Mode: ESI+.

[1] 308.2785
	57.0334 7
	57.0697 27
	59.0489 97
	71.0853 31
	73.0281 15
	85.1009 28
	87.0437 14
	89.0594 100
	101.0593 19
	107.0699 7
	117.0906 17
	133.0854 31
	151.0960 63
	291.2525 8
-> [M+NH4]+ of C16H34O4; a weak lead is 2-[2-(2-decoxyethoxy)ethoxy]ethanol, CCCCCCCCCCOCCOCCOCCO or something close to it. Class: Organooxygen compounds. Confidence 0.51. RT 3.2 min.
Possible structures for C16H34O4 [M+NH4]+ (probability): 2-[2-(2-decoxyethoxy)ethoxy]ethanol, CCCCCCCCCCOCCOCCOCCO (0.14); something else (0.86)
Peak formulas, by exact mass: m/z 57.0334 C3H5O+; m/z 57.0697 C4H9+; m/z 59.0489 C3H7O+; m/z 71.0853 C5H11+; m/z 73.0281 C3H5O2+; m/z 85.1009 C6H13+; m/z 87.0437 C4H7O2+; m/z 101.0593 C5H9O2+; m/z 107.0699 C4H11O3+; m/z 117.0906 C6H13O2+; m/z 151.0960 C6H15O4+; m/z 291.2525 C16H35O4+ (loss of NH3)

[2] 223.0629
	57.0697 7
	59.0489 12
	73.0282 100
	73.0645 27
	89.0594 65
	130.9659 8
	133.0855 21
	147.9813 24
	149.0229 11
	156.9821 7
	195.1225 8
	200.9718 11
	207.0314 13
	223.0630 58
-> Fragments with one fitting formula: 133.0855 C6H13O3+, 89.0594 C4H9O2+, 73.0645 C4H9O+, 73.0282 C3H5O2+, 59.0489 C3H7O+, 57.0697 C4H9+. Commonly read as 133.0855 (polyethylene glycol unit), 89.0594 (polyethylene glycol unit), though other structures fit. RT 3.2 min.

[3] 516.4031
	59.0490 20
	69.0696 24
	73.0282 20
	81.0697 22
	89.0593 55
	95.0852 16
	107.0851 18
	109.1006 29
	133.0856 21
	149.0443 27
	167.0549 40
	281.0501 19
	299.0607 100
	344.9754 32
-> Fragments with one fitting formula: 149.0443 C5H9O5+, 133.0856 C6H13O3+, 109.1006 C8H13+, 107.0851 C8H11+, 95.0852 C7H11+, 89.0593 C4H9O2+, 81.0697 C6H9+, 73.0282 C3H5O2+, 69.0696 C5H9+, 59.0490 C3H7O+. Commonly read as 133.0856 (polyethylene glycol unit), 89.0593 (polyethylene glycol unit), though other structures fit. RT 3.2 min.

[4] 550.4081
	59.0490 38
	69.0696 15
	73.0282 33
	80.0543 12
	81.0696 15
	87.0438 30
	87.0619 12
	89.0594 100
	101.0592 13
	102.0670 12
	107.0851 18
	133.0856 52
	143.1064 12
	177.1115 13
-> Fragments with one fitting formula: 143.1064 C8H15O2+, 133.0856 C6H13O3+, 107.0851 C8H11+, 101.0592 C5H9O2+, 89.0594 C4H9O2+, 87.0438 C4H7O2+, 81.0696 C6H9+, 73.0282 C3H5O2+, 69.0696 C5H9+, 59.0490 C3H7O+. Commonly read as 133.0856 (polyethylene glycol unit), 89.0594 (polyethylene glycol unit), though other structures fit. RT 3.2 min.

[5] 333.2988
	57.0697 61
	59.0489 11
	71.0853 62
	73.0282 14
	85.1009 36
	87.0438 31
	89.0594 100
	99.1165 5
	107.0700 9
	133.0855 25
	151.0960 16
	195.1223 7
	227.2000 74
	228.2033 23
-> [M+H]+ of C19H40O4; a weak lead is 2-[2-(2-tridecoxyethoxy)ethoxy]ethanol, CCCCCCCCCCCCCOCCOCCOCCO or something close to it. Class: Organooxygen compounds. Confidence 0.52. RT 3.2 min.
Possible structures for C19H40O4 [M+H]+ (probability): 2-[2-(2-tridecoxyethoxy)ethoxy]ethanol, CCCCCCCCCCCCCOCCOCCOCCO (0.30); 2-[2-[2-(11-methyldodecoxy)ethoxy]ethoxy]ethanol, CC(C)CCCCCCCCCCOCCOCCOCCO (0.04); something else (0.66)
Peak formulas, by exact mass: m/z 57.0697 C4H9+; m/z 59.0489 C3H7O+; m/z 71.0853 C5H11+; m/z 73.0282 C3H5O2+; m/z 85.1009 C6H13+; m/z 87.0438 C4H7O2+; m/z 99.1165 C7H15+; m/z 107.0700 C4H11O3+; m/z 151.0960 C6H15O4+

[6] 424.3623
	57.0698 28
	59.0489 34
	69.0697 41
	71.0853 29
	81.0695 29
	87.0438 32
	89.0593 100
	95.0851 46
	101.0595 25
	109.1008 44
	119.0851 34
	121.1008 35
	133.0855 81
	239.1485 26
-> Likely Laureth-5, CCCCCCCCCCCCOCCOCCOCCOCCOCCO or a close isomer (C22H46O6, [M+NH4]+). Confidence 0.72. RT 3.3 min.
Possible structures for C22H46O6 [M+NH4]+ (probability): Laureth-5, CCCCCCCCCCCCOCCOCCOCCOCCOCCO (0.09); CCCCCCCCCCC(C)OCCOCCOCCOCCOCCO (0.08); CCCCCCCCCC(CC)OCCOCCOCCOCCOCCO (0.05); something else (0.78)
Peak formulas, by exact mass: m/z 57.0698 C4H9+; m/z 59.0489 C3H7O+; m/z 69.0697 C5H9+; m/z 71.0853 C5H11+; m/z 81.0695 C6H9+; m/z 87.0438 C4H7O2+; m/z 95.0851 C7H11+; m/z 101.0595 C5H9O2+; m/z 109.1008 C8H13+; m/z 119.0851 C9H11+; m/z 121.1008 C9H13+; m/z 239.1485 C10H23O6+

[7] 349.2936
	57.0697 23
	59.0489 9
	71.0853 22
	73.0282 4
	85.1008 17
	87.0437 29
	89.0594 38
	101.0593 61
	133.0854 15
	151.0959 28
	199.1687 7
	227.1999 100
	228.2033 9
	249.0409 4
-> Best ion formula, uncertain: C19H41O5+. Class: Organooxygen compounds. Confidence 0.84. RT 3.3 min.
Peak formulas, by exact mass: m/z 57.0697 C4H9+; m/z 59.0489 C3H7O+; m/z 71.0853 C5H11+; m/z 73.0282 C3H5O2+; m/z 85.1008 C6H13+; m/z 87.0437 C4H7O2+; m/z 101.0593 C5H9O2+; m/z 151.0959 C6H15O4+

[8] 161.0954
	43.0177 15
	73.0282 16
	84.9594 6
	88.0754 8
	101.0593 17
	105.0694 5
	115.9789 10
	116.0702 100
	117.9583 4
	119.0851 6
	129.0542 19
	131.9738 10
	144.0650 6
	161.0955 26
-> Best ion formula, uncertain: C11H13O+. This spectrum alone may not be enough to confirm it. Much of the strong signal is not assigned to this ion. RT 3.3 min.

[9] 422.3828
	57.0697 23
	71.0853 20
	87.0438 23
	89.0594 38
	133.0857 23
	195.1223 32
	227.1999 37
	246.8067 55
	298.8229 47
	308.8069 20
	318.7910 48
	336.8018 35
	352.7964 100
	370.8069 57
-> Fragments with one fitting formula: 133.0857 C6H13O3+, 89.0594 C4H9O2+, 87.0438 C4H7O2+, 71.0853 C5H11+, 57.0697 C4H9+. Commonly read as 133.0857 (polyethylene glycol unit), 89.0594 (polyethylene glycol unit), though other structures fit. RT 3.3 min.

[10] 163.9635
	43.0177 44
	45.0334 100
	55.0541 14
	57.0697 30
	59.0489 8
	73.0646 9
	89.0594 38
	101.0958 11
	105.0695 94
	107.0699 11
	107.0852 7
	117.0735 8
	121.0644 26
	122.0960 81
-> Unassigned. RT 3.3 min.

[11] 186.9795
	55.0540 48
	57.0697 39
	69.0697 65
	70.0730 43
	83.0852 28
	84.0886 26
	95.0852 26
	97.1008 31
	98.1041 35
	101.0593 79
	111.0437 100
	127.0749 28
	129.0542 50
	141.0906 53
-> Reads as inorganic or metal-containing ion. A better scan would help confirm this. Confidence 0.78. RT 3.3 min.

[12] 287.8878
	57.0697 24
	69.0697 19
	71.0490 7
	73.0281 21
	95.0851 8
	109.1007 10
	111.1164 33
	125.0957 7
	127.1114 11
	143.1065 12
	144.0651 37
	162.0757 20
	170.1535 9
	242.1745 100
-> Reads as inorganic or metal-containing ion. A better scan would help confirm this. Confidence 0.78. RT 3.3 min.

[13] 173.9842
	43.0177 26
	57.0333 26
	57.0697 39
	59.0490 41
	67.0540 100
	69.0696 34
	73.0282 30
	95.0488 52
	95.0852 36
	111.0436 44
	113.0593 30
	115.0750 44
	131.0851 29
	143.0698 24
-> Reads as inorganic or metal-containing ion. A better scan would help confirm this. Confidence 0.78. RT 3.3 min.

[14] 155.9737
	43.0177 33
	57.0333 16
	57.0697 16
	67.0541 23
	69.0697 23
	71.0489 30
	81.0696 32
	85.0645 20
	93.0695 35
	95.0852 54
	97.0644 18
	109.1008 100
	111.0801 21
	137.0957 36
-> Likely iron adduct ion: FeC4H6NO2+. A better scan would help confirm this. Confidence 0.95. RT 3.3 min.

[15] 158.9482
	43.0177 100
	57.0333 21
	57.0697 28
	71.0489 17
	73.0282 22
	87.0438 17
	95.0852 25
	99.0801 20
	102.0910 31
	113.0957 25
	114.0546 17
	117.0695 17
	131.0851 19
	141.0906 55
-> No confident match or formula. RT 3.3 min.

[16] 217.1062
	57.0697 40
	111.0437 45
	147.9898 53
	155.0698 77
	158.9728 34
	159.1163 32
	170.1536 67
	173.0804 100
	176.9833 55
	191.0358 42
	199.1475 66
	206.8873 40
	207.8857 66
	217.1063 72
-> Best ion formula, uncertain: C10H17O5+. Much of the strong signal is not assigned to this ion. RT 3.3 min.

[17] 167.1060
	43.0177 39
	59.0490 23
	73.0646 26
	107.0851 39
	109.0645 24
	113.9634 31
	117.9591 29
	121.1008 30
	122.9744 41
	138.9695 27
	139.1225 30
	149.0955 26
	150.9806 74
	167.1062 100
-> Mass differences fit H2O to 149.0955, CH2O2 to 121.1008, C2H4O2 to 107.0851. Fragments with one fitting formula: 149.0955 C10H13O+, 121.1008 C9H13+, 109.0645 C7H9O+, 107.0851 C8H11+, 73.0646 C4H9O+, 59.0490 C3H7O+, 43.0177 C2H3O+. RT 3.3 min.

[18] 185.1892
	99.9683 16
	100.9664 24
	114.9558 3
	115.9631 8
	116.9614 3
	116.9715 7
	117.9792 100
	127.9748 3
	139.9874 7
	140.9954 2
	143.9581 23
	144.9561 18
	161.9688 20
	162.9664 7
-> Ion formula C12H25O+; adduct and structure open. A better scan would help confirm this. Much of the strong signal is not assigned to this ion. RT 3.3 min.

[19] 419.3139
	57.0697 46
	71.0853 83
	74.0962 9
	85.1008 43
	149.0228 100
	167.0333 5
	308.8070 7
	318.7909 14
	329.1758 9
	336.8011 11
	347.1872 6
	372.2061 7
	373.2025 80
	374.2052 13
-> Best ion formula, uncertain: C26H43O4+. This spectrum alone may not be enough to confirm it. Confidence 0.76. RT 3.3 min.
Peak formulas, by exact mass: m/z 57.0697 C4H9+; m/z 71.0853 C5H11+; m/z 85.1008 C6H13+; m/z 149.0228 C8H5O3+; m/z 167.0333 C8H7O4+

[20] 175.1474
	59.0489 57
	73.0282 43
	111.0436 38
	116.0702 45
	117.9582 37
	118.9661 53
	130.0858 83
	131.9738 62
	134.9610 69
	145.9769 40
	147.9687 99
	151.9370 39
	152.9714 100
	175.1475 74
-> Ion formula C13H19+; adduct and structure open. May be an in-source fragment. Much of the strong signal is not assigned to this ion. RT 3.3 min.

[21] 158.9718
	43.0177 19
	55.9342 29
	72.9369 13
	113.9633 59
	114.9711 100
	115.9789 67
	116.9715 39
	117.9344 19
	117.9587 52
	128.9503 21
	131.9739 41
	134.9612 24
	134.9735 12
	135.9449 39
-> Reads as inorganic or metal-containing ion. Confidence 0.80. RT 3.4 min.

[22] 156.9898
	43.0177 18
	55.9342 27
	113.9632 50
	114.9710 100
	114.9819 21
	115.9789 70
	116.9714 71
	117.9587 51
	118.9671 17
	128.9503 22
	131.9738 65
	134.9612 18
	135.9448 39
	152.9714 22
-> Reads as inorganic or metal-containing ion. Confidence 0.80. RT 3.4 min.

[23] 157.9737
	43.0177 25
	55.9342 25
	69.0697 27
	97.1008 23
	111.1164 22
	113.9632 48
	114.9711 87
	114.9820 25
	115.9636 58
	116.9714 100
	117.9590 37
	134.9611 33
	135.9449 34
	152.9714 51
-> Reads as inorganic or metal-containing ion. Confidence 0.80. RT 3.4 min.

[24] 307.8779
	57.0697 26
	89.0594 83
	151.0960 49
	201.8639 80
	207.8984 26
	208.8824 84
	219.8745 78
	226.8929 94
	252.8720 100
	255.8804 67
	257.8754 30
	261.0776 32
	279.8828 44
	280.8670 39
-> Mass differences fit HCN to 280.8670, CO to 279.8828. Fragments with one fitting formula: 89.0594 C4H9O2+, 57.0697 C4H9+. Commonly read as 89.0594 (polyethylene glycol unit), though other structures fit. RT 3.4 min.

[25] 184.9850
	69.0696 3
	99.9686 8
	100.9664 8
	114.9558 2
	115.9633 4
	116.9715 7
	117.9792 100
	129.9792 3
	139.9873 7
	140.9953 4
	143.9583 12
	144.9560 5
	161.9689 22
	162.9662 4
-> Reads as inorganic or metal-containing ion. Confidence 0.80. RT 3.4 min.

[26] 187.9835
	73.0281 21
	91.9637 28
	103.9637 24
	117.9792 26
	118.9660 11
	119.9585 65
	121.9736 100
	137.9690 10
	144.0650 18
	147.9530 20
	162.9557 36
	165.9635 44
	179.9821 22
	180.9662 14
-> Reads as inorganic or metal-containing ion. Confidence 0.80. RT 3.4 min.

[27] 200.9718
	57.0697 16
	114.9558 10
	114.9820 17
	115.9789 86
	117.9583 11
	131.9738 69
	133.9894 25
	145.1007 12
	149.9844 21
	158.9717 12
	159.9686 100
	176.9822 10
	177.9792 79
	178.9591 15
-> Reads as inorganic or metal-containing ion. Confidence 0.80. RT 3.4 min.

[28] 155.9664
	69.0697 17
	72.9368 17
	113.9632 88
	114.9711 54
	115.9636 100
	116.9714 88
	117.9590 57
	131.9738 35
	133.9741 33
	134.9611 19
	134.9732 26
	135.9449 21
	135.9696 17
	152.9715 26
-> Reads as inorganic or metal-containing ion. Confidence 0.65. RT 3.4 min.

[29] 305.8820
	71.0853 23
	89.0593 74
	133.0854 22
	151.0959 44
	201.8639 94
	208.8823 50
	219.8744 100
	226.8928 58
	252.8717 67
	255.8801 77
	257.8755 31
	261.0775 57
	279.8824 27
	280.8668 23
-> Reads as inorganic or metal-containing ion. Confidence 0.65. RT 3.4 min.

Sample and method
Organism or sample type: Archangium primigenium
Acquired on: Orbitrap Fusion
Run details: method: Orbitrap Fusion
Project: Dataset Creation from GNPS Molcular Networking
